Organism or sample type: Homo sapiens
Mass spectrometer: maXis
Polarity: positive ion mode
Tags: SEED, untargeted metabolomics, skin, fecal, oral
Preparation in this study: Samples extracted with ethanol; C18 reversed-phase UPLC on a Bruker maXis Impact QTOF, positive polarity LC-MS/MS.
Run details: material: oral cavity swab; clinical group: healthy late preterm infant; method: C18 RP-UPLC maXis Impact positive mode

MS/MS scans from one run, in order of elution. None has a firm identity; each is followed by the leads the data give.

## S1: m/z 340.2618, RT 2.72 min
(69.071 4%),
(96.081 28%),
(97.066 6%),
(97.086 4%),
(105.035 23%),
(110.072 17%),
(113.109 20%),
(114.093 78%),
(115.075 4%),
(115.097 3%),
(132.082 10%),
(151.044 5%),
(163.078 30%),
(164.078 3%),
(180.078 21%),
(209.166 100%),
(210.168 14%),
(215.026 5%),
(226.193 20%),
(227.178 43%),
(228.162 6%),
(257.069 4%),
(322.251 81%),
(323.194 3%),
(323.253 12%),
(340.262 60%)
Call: Likely O=C1CCCCCNC(=O)CCCCCNC(=O)CCCCCN1 (C18H33N3O3, [M+H]+). Class: Lactams.
Peaks:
m/z 96.081 C6H10N+
m/z 97.066 C6H9O+
m/z 105.035 C7H5O+
m/z 110.072 C5H8N3+
m/z 113.109 C6H13N2+
m/z 114.093 C6H12NO+
m/z 115.075 C6H11O2+
m/z 132.082 C9H10N+
m/z 180.078 C8H10N3O2+
m/z 209.166 C12H21N2O+
m/z 226.193 C12H24N3O+
m/z 227.178 C12H23N2O2+
m/z 228.162 C12H22NO3+
m/z 322.251 C18H32N3O2+ (loss of H2O)
m/z 340.262 C18H34N3O3+ precursor
Possible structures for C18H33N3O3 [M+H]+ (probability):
0.72 O=C1CCCCCNC(=O)CCCCCNC(=O)CCCCCN1
0.28 something else

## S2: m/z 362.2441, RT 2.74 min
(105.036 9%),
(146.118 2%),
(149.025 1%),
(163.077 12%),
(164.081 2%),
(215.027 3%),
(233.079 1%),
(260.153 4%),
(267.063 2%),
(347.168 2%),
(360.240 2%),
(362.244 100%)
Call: Composition C18H33N3NaO3+; not identified further. Another ion of the same compound would help confirm this.

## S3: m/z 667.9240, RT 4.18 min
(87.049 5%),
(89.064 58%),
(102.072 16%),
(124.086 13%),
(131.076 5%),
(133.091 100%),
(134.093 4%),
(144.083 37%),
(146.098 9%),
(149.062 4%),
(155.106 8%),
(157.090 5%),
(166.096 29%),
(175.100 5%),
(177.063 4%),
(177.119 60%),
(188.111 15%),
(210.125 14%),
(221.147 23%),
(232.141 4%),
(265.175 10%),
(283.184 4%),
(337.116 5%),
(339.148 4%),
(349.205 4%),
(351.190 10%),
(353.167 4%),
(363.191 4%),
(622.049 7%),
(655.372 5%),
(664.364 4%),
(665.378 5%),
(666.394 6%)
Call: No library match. Formula: undetermined. Fragments with one fitting formula: 146.098 C10H12N+, 144.083 C10H10N+.
